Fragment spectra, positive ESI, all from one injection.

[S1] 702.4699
86.096 115 C5H12N+
125.000 48 C2H6O4P+
184.073 999
702.469 106 C37H69NO9P+ precursor
Ion formula probably C37H69NO9P+. Retention 404 s.

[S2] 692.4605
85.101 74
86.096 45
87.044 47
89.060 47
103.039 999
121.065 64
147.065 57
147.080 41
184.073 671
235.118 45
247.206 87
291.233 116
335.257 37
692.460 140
Small ions: 147.065 C6H11O4+, 121.065 C8H9O+, 103.039 C4H7O3+, 85.101 C6H13+. No formula scored well. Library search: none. Retention 380 s.

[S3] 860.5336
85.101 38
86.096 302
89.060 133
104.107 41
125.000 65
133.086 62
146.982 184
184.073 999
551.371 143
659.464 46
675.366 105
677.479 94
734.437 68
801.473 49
Small ions: 133.086 C6H13O3+, 89.060 C4H9O2+, 86.096 C5H12N+. No formula scored well. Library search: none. Retention 532 s.

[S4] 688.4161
86.097 386 C5H12N+
104.107 26
125.000 56
146.982 181 C2H5NaO4P+
184.073 999
185.077 90
186.078 40
497.298 33
505.349 705 C28H50NaO6+
629.342 551 C30H55NaO10P+
688.417 435 C33H64NNaO10P+ precursor
Ion formula probably C33H64NNaO10P+. Likely class: Glycerophospholipids. Confidence 0.65. Retention 356 s.

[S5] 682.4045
85.028 30
86.097 317 C5H12N+
146.982 160 C2H5NaO4P+
165.092 21
184.073 206
441.236 26
499.339 999
623.332 794 C31H53NaO9P+
682.404 151 C34H62NNaO9P+ precursor
Ion C34H62NNaO9P+, likely [M+Na]+ of C34H62NO9P; structure open. Likely class: Glycerophospholipids. Confidence 0.90. Retention 348 s.

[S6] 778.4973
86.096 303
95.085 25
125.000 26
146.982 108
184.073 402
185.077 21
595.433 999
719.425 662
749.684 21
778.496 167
Mass differences fit C3H9N to 719.425. Small ions: 86.096 C5H12N+. No formula scored well. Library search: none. Retention 462 s.

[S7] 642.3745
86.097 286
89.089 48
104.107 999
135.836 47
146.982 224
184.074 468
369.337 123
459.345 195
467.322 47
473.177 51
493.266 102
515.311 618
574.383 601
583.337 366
Small ions: 104.107 C5H14NO+, 86.097 C5H12N+. Tentative formulas, best first: C31H58NNaO9P+ (score 0.21, explains 88%). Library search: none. Retention 345 s.

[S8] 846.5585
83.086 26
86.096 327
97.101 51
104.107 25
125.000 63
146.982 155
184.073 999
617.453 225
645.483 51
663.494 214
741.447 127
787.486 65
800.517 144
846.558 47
Mass differences fit C2H6O to 800.517. Small ions: 97.101 C7H13+, 86.096 C5H12N+. No formula scored well. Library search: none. Retention 531 s.

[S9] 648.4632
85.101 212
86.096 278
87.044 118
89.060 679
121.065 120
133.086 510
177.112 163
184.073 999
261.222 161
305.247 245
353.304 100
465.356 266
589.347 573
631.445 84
Small ions: 133.086 C6H13O3+, 121.065 C8H9O+, 89.060 C4H9O2+, 87.044 C4H7O2+, 86.096 C5H12N+, 85.101 C6H13+. No formula scored well. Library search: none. Retention 350 s.

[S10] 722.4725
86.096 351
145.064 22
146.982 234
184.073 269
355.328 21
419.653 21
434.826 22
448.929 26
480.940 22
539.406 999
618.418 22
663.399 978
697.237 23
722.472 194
Mass differences fit C3H9N to 663.399. Small ions: 86.096 C5H12N+. No formula scored well. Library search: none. Retention 433 s.

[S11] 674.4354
86.096 124 C5H12N+
89.060 201
90.063 41
104.107 20
125.000 49 C2H6O4P+
133.086 118
134.089 39
177.112 28
184.073 999
460.283 24
461.285 22
674.438 79 C35H65NO9P+ precursor
Tentatively the lipid PS 29:1 (C35H66NO10P, [M+H-H2O]+). Confidence 0.69. Retention 389 s.

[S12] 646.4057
86.096 249 C5H12N+
104.107 20
125.000 29
146.982 118 C2H5NaO4P+
184.073 999
202.193 22
212.019 24
322.888 20
463.339 297 C26H48NaO5+
587.332 620 C28H53NaO9P+
646.406 232 C31H62NNaO9P+ precursor
Ion formula probably C31H62NNaO9P+. Likely class: Glycerophospholipids. Confidence 0.73. Retention 361 s.

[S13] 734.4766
86.097 301 C5H12N+
91.902 41
104.106 40
146.982 165 C2H5NaO4P+
154.809 32
184.073 449
208.944 32
212.955 35
551.407 999
637.526 39
672.072 34
675.399 664 C36H61NaO8P+
685.098 39
734.476 107 C39H70NNaO8P+ precursor
Ion C39H70NNaO8P+, likely [M+Na]+ of C39H70NO8P; structure open. Likely class: Glycerophospholipids. Confidence 0.85. Retention 416 s.

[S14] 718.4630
81.070 25
86.096 326 C5H12N+
95.086 25
146.981 103 C2H5NaO4P+
184.073 417
347.085 31
423.346 218 C26H47O4+
481.387 26
503.374 50
535.396 999 C30H56NaO6+
659.388 438 C32H61NaO10P+
718.464 313 C35H70NNaO10P+ precursor
Ion formula probably C35H70NNaO10P+. Confidence 0.54. Retention 406 s.
Ranked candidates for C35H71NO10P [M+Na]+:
- 30% CCCCCCCCCCCCCCCC(=O)OCC(COP(=O)(O)OCC[N+](C)(C)C)OC(=O)CCCCCCCC(OC)OC
- 70% none of these

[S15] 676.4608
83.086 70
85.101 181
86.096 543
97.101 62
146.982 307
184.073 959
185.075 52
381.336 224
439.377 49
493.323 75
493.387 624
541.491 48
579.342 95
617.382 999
Small ions: 97.101 C7H13+, 86.096 C5H12N+, 85.101 C6H13+, 83.086 C6H11+. No formula scored well. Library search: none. Retention 413 s.

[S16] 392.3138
81.019 999
94.026 443 C3H5NNaO+
149.023 132
150.089 215 C7H13NNaO+
164.104 182 C8H15NNaO+
178.120 177 C9H17NNaO+
192.136 173 C10H19NNaO+
221.175 514
236.163 150 C12H23NNaO2+
250.178 354 C13H25NNaO2+
262.177 200 C14H25NNaO2+
276.193 227 C15H27NNaO2+
374.303 297 C22H41NNaO2+
392.312 508 C22H43NNaO3+ precursor
Ion formula probably C22H43NNaO3+. Confidence 0.66. Retention 375 s.

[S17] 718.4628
84.974 24
86.096 236 C5H12N+
137.060 50 C8H9O2+
146.981 51 C2H5NaO4P+
184.073 999
349.000 26
362.763 30
434.436 36
535.395 420
659.389 685 C32H61NaO10P+
718.459 221 C35H70NNaO10P+ precursor
Ion formula probably C35H70NNaO10P+. Likely class: Glycerophospholipids. Confidence 0.81. Retention 370 s.

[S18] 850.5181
86.097 174 C5H12N+
125.000 57
146.982 24
184.073 999
667.456 118
791.446 73 C41H69NaO11P+
850.523 55 C44H78NNaO11P+ precursor
Ion formula probably C44H78NNaO11P+. Confidence 0.82. Retention 393 s.

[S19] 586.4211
86.097 204 C5H12N+
104.107 919 C5H14NO+
146.981 55 C2H5NaO4P+
527.346 999 C27H53NaO6P+
586.421 342 C30H62NNaO6P+ precursor
Probably LPC O-22:1, C30H62NO6P, as [M+Na]+. Confidence 0.88. Retention 412 s.

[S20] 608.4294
86.096 123 C5H12N+
104.107 26
125.000 50 C2H6O4P+
184.073 999
608.428 102 C31H63NO8P+ precursor
Probably PC 23:0, C31H62NO8P, as [M+H]+. Confidence 0.88. Retention 373 s.

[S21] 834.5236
86.097 165 C5H12N+
104.107 30
125.000 51
146.982 35
184.073 999
651.461 159
775.450 124 C41H69NaO10P+
775.576 22
834.530 48 C44H78NNaO10P+ precursor
Ion formula probably C44H78NNaO10P+. Another ion of the same compound would help confirm this. Confidence 0.63. Retention 452 s.

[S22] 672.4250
86.097 120 C5H12N+
89.060 24
104.107 22
125.000 53 C2H6O4P+
184.073 999
196.073 26
489.352 33
613.336 36
672.425 118 C35H63NO9P+ precursor
Ion C35H63NO9P+, likely [M+H]+ of C35H62NO9P; structure open. Likely class: Glycerophospholipids. Confidence 0.84. Retention 347 s.

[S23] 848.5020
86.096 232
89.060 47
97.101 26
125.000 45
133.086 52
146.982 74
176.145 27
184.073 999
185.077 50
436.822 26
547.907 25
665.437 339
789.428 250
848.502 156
Mass differences fit C3H9N to 789.428. Small ions: 133.086 C6H13O3+, 86.096 C5H12N+. No formula scored well. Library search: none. Retention 388 s.

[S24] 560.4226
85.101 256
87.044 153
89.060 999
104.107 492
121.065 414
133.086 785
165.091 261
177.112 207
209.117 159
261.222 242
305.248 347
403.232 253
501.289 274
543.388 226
Small ions: 133.086 C6H13O3+, 121.065 C8H9O+, 104.107 C5H14NO+, 89.060 C4H9O2+, 87.044 C4H7O2+, 85.101 C6H13+. No formula scored well. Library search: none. Retention 357 s.

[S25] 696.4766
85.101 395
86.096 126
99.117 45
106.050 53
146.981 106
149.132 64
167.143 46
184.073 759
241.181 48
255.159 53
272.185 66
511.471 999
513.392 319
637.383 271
Small ions: 149.132 C11H17+, 106.050 C3H8NO3+, 86.096 C5H12N+, 85.101 C6H13+. No formula scored well. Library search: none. Retention 432 s.

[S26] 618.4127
75.044 65 C3H7O2+
85.101 57 C6H13+
86.096 374 C5H12N+
104.107 63 C5H14NO+
109.065 56 C7H9O+
146.982 564
184.073 651
255.940 33
377.033 37
404.341 41
435.345 490 C27H47O4+
477.358 198 C29H49O5+
559.337 999
618.410 475 C32H61NO8P+ precursor
Ion formula probably C32H61NO8P+. Confidence 0.71. Retention 355 s.

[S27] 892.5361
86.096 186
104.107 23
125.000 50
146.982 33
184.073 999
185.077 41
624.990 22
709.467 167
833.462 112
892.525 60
Mass differences fit C3H9N to 833.462. Small ions: 86.096 C5H12N+. No formula scored well. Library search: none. Retention 347 s.

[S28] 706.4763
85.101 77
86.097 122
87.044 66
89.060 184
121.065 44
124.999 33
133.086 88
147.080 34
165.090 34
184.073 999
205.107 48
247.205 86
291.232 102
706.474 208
Small ions: 133.086 C6H13O3+, 89.060 C4H9O2+, 87.044 C4H7O2+, 86.097 C5H12N+, 85.101 C6H13+. No formula scored well. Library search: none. Retention 363 s.

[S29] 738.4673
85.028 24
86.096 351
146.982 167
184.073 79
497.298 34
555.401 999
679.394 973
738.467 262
Mass differences fit C3H9N to 679.394. Small ions: 86.096 C5H12N+. Tentative formulas, best first: C38H70NNaO9P+ (score 0.22, explains 100%). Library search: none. Retention 418 s.

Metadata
Source: Tunicata
Mass spectrometer: 6545 Q-TOF LC/MS
Preparation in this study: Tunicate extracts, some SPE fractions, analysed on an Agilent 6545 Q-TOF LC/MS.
Material: tunicate
Method: Agilent 6545 Q-TOF LC/MS
Data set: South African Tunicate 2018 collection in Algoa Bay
Tags: tunicate, Didemnum, lissoclinum, Proteobacteria, Natural Product, South African
